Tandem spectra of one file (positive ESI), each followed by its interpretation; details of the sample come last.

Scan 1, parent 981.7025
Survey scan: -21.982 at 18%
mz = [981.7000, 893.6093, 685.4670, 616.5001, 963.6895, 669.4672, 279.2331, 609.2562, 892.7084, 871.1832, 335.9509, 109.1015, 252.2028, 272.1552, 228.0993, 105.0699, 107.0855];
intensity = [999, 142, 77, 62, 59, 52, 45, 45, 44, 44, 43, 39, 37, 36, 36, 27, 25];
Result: Losses from the precursor: H2O to 963.6895. Low-mass fragments fit 109.1015 C8H13+, 107.0855 C8H11+, 105.0699 C8H9+. No confident formula. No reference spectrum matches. It comes off at 222 s. CE 35.

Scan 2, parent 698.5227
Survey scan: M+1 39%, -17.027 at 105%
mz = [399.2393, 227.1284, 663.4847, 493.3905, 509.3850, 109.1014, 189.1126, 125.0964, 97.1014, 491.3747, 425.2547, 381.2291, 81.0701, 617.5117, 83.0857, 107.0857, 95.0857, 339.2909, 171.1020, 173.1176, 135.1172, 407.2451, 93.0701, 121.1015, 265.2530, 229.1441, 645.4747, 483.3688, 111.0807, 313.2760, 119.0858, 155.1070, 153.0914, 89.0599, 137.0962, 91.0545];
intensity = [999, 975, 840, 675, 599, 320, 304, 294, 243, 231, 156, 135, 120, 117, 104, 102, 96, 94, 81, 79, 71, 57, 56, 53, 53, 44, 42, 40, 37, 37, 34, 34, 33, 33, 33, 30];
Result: Tentative composition C39H72NO9+. It comes off at 222 s. CE 35.
Peak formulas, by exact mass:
81.0701: C6H9+
83.0857: C6H11+
93.0701: C7H9+
95.0857: C7H11+
97.1014: C7H13+
107.0857: C8H11+
109.1014: C8H13+
125.0964: C8H13O+
171.1020: C9H15O3+
173.1176: C9H17O3+
189.1126: C9H17O4+
227.1284: C12H19O4+
229.1441: C12H21O4+
265.2530: C18H33O+
339.2909: C21H39O3+
381.2291: C21H33O6+
399.2393: C21H35O7+
425.2547: C23H37O7+
491.3747: C30H51O5+
493.3905: C30H53O5+
509.3850: C30H53O6+ (loss of C9H19NO3)
645.4747: C39H65O7+ (loss of 2 H2O + NH3)
663.4847: C39H67O8+ (loss of H2O + NH3)

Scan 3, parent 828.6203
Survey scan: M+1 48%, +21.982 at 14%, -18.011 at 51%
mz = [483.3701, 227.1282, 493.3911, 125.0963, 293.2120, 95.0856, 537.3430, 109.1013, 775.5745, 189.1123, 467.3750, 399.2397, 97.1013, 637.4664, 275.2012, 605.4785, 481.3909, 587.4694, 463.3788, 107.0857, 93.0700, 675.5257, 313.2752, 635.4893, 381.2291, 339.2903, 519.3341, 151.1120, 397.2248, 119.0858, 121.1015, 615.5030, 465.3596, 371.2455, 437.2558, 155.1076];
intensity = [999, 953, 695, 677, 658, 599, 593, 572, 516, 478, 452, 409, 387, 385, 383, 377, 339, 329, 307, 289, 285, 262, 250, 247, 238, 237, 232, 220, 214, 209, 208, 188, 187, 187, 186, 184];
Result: Low-mass fragments fit 151.1120 C10H15O+, 125.0963 C8H13O+, 119.0858 C9H11+, 109.1013 C8H13+, 107.0857 C8H11+, 97.1013 C7H13+, 95.0856 C7H11+, 93.0700 C7H9+. No confident formula. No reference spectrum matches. It comes off at 220 s. CE 35.

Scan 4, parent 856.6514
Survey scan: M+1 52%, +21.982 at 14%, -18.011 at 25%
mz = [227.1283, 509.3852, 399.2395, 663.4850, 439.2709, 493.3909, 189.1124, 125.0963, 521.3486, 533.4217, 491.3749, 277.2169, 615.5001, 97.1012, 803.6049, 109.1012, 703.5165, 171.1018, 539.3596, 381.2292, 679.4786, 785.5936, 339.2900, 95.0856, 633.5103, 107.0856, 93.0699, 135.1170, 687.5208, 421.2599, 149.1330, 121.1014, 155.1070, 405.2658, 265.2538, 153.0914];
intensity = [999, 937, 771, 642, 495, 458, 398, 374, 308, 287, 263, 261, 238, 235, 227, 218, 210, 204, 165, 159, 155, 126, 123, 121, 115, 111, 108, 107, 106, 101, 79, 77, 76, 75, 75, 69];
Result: Tentative composition C48H90NO11+. It comes off at 220 s. CE 35.
Peak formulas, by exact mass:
93.0699: C7H9+
95.0856: C7H11+
97.1012: C7H13+
107.0856: C8H11+
109.1012: C8H13+
125.0963: C8H13O+
149.1330: C11H17+
153.0914: C9H13O2+
155.1070: C9H15O2+
171.1018: C9H15O3+
189.1124: C9H17O4+
227.1283: C12H19O4+
265.2538: C18H33O+
277.2169: C18H29O2+
339.2900: C21H39O3+
381.2292: C24H31NO3+•
399.2395: C21H35O7+
421.2599: C24H37O6+
439.2709: C24H39O7+
491.3749: C30H51O5+
493.3909: C30H53O5+
509.3852: C30H53O6+
533.4217: C33H57O5+
539.3596: C30H51O8+
633.5103: C39H69O6+
785.5936: C48H81O8+ (loss of H9NO3)
803.6049: C48H83O9+ (loss of 2 H2O + NH3)

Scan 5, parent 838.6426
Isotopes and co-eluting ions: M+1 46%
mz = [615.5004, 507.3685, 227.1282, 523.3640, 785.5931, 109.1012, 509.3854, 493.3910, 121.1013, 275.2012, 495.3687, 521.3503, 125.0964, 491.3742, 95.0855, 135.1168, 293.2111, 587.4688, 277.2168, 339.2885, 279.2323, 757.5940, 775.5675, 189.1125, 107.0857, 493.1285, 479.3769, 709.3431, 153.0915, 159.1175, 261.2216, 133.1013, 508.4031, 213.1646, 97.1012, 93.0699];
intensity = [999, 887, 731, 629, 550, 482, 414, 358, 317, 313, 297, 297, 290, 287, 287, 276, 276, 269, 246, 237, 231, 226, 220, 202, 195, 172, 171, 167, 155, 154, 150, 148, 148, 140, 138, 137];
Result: Tentative composition C48H88NO10+. It comes off at 221 s. CE 35.
Peak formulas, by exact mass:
93.0699: C7H9+
95.0855: C7H11+
97.1012: C7H13+
107.0857: C8H11+
109.1012: C8H13+
125.0964: C8H13O+
133.1013: C10H13+
153.0915: C9H13O2+
159.1175: C12H15+
189.1125: C9H17O4+
213.1646: C16H21+
227.1282: C12H19O4+
261.2216: C18H29O+
275.2012: C18H27O2+
277.2168: C18H29O2+
279.2323: C18H31O2+
293.2111: C18H29O3+
339.2885: C21H39O3+
491.3742: C30H51O5+
493.3910: C30H53O5+
495.3687: C29H51O6+
507.3685: C30H51O6+
509.3854: C30H53O6+
523.3640: C30H51O7+
587.4688: C37H63O5+
615.5004: C39H67O5+
785.5931: C48H81O8+ (loss of 2 H2O + NH3)

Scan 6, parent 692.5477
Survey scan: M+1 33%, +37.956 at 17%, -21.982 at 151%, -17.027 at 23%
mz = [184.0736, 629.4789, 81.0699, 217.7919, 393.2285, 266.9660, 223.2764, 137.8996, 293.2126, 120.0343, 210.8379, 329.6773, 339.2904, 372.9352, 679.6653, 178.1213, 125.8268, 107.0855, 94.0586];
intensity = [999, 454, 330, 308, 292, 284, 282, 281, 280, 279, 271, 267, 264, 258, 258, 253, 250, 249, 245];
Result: Low-mass fragments fit 107.0855 C8H11+, 81.0699 C6H9+. No confident formula. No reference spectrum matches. It comes off at 223 s. CE 35.

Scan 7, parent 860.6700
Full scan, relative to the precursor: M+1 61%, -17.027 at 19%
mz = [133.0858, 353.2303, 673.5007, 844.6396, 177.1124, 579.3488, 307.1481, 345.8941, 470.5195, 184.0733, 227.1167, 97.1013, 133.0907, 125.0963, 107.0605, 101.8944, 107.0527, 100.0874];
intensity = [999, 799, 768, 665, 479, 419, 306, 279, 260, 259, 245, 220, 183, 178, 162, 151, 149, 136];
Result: Tentative composition C44H94NO14+. A better scan would help confirm this. It comes off at 221 s. CE 35.

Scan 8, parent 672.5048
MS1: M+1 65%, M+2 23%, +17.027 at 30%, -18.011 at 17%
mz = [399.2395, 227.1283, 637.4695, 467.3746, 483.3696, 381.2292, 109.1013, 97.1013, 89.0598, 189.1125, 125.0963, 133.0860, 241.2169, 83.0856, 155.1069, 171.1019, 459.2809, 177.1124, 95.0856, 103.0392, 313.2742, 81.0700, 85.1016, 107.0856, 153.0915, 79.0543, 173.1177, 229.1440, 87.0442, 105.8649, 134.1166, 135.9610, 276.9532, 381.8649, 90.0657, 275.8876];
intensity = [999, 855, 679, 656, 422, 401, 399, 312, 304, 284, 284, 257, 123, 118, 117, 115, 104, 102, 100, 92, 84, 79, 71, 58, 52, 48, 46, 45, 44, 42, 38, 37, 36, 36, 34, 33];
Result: Tentative composition C37H70NO9+. It comes off at 221 s. CE 35.
Peak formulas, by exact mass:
79.0543: C6H7+
81.0700: C6H9+
83.0856: C6H11+
85.1016: C6H13+
87.0442: C4H7O2+
95.0856: C7H11+
97.1013: C7H13+
103.0392: C4H7O3+
107.0856: C8H11+
109.1013: C8H13+
125.0963: C8H13O+
153.0915: C9H13O2+
155.1069: C9H15O2+
171.1019: C9H15O3+
173.1177: C9H17O3+
189.1125: C9H17O4+
227.1283: C12H19O4+
229.1440: C12H21O4+
241.2169: C15H29O2+
313.2742: C19H37O3+
399.2395: C21H35O7+
467.3746: C28H51O5+
483.3696: C28H51O6+ (loss of C9H19NO3)
637.4695: C37H65O8+ (loss of H2O + NH3)

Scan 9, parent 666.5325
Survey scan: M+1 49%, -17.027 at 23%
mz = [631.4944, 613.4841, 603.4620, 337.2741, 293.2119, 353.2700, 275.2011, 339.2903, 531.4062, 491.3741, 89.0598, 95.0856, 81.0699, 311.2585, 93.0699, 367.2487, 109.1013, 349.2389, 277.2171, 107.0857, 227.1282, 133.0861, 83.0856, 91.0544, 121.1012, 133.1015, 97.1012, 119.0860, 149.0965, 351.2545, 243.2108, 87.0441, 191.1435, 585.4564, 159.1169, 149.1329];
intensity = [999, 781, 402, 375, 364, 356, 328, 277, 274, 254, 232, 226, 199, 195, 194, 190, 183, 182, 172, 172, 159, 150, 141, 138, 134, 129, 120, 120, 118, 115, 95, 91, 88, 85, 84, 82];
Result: Tentative composition C39H72NO7+. It comes off at 221 s. CE 35.
Peak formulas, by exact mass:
81.0699: C6H9+
83.0856: C6H11+
87.0441: C4H7O2+
91.0544: C7H7+
93.0699: C7H9+
95.0856: C7H11+
97.1012: C7H13+
107.0857: C8H11+
109.1013: C8H13+
119.0860: C9H11+
133.1015: C10H13+
149.0965: C10H13O+
149.1329: C11H17+
159.1169: C12H15+
191.1435: C13H19O+
227.1282: C12H19O4+
243.2108: C18H27+
275.2011: C18H27O2+
277.2171: C18H29O2+
293.2119: C18H29O3+
311.2585: C19H35O3+
337.2741: C21H37O3+
339.2903: C21H39O3+
349.2389: C21H33O4+
351.2545: C21H35O4+
353.2700: C21H37O4+
367.2487: C21H35O5+
491.3741: C30H51O5+ (loss of C9H21NO2)
603.4620: C37H63O6+ (loss of C2H9NO)
613.4841: C39H65O5+ (loss of 2 H2O + NH3)
631.4944: C39H67O6+ (loss of H2O + NH3)

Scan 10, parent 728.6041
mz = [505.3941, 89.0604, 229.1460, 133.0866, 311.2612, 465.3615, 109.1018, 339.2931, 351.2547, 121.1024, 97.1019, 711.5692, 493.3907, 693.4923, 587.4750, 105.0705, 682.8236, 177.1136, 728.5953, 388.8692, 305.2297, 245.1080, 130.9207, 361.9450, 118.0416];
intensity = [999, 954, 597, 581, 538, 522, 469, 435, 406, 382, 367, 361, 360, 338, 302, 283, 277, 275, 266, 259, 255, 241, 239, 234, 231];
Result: Tentative composition C42H82NO8+. The call may need more than this one scan. The spectrum may be mixed. It comes off at 223 s. CE 35.
Peak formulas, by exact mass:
97.1019: C7H13+
105.0705: C8H9+
109.1018: C8H13+
118.0416: C8H6O+•
229.1460: C15H19NO+•
311.2612: C22H33N+•
339.2931: C24H37N+•
351.2547: C21H35O4+
728.5953: precursor

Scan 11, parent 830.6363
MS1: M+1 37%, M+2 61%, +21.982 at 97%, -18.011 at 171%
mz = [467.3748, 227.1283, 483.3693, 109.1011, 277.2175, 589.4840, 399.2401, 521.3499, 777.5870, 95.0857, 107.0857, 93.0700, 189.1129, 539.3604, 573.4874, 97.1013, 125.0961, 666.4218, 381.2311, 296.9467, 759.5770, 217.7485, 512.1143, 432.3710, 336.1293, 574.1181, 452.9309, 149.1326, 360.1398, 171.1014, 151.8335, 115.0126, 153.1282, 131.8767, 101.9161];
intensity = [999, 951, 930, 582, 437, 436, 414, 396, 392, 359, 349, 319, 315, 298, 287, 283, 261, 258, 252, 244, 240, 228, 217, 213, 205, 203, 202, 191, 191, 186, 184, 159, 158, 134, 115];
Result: Low-mass fragments fit 153.1282 C10H17O+, 149.1326 C11H17+, 125.0961 C8H13O+, 109.1011 C8H13+, 107.0857 C8H11+, 97.1013 C7H13+, 95.0857 C7H11+, 93.0700 C7H9+. No confident formula. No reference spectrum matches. It comes off at 222 s. CE 35.

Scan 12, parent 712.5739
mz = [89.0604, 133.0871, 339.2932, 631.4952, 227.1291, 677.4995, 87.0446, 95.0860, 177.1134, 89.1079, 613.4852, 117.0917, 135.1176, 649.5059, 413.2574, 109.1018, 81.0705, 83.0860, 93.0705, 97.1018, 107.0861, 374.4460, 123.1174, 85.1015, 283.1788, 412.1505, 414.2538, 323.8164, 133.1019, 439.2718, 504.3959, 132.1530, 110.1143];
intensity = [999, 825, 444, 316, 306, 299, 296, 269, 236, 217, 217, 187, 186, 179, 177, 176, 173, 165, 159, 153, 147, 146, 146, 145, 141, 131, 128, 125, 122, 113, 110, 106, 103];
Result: Low-mass fragments fit 133.1019 C10H13+, 123.1174 C9H15+, 117.0917 C6H13O2+, 109.1018 C8H13+, 107.0861 C8H11+, 97.1018 C7H13+, 95.0860 C7H11+, 93.0705 C7H9+, 89.1079 C4H13N2+, 89.0604 C4H9O2+, 87.0446 C4H7O2+, 85.1015 C6H13+, 83.0860 C6H11+, 81.0705 C6H9+. No confident formula. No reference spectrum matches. The spectrum may be mixed. It comes off at 222 s. CE 35.

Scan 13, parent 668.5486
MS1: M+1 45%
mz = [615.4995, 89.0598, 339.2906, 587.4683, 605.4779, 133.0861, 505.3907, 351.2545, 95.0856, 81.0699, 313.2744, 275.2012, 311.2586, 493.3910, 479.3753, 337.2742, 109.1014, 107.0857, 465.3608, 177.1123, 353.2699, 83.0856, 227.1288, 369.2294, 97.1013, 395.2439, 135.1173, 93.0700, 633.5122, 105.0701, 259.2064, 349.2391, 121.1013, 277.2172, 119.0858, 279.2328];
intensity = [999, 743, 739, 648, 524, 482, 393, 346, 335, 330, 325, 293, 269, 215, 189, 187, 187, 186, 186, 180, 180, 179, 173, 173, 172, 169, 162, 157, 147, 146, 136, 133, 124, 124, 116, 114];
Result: C39H74NO7+; most likely C39H70O7 as [M+NH4]+. No structure assigned. It comes off at 223 s. CE 35.
Peak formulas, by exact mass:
81.0699: C6H9+
83.0856: C6H11+
93.0700: C7H9+
95.0856: C7H11+
97.1013: C7H13+
105.0701: C8H9+
107.0857: C8H11+
109.1014: C8H13+
119.0858: C9H11+
227.1288: C12H19O4+
259.2064: C18H27O+
275.2012: C18H27O2+
277.2172: C18H29O2+
279.2328: C18H31O2+
311.2586: C19H35O3+
313.2744: C19H37O3+
337.2742: C21H37O3+
339.2906: C21H39O3+
349.2391: C21H33O4+
351.2545: C21H35O4+
353.2699: C21H37O4+
479.3753: C29H51O5+ (loss of C10H23NO2)
493.3910: C30H53O5+ (loss of C9H21NO2)
587.4683: C37H63O5+ (loss of C2H11NO2)
605.4779: C37H65O6+ (loss of C2H9NO)
615.4995: C39H67O5+ (loss of 2 H2O + NH3)

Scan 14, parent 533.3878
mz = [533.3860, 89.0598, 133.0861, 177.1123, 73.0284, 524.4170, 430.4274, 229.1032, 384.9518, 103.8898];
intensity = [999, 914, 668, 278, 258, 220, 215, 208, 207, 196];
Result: Low-mass fragments fit 133.0861 C6H13O3+, 89.0598 C4H9O2+, 73.0284 C3H5O2+. No confident formula. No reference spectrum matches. The spectrum may be mixed. It comes off at 221 s. CE 35.

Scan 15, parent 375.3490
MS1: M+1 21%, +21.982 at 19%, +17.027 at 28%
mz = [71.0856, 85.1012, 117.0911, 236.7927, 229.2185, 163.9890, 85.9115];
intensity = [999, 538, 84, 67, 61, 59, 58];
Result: Tentative composition C22H47O4+. A better scan would help confirm this. It comes off at 224 s. CE 35.
Peak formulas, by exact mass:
71.0856: C5H11+
85.1012: C6H13+
117.0911: C6H13O2+

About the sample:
Sample origin: Homo sapiens
Instrument: Obitrap ID-X Tribrid
Clinical group: deceased body donor
Material: tibial bone
Time: 2-10 days (fresh, pre-placement)
Decomposition stage: Fresh
Method: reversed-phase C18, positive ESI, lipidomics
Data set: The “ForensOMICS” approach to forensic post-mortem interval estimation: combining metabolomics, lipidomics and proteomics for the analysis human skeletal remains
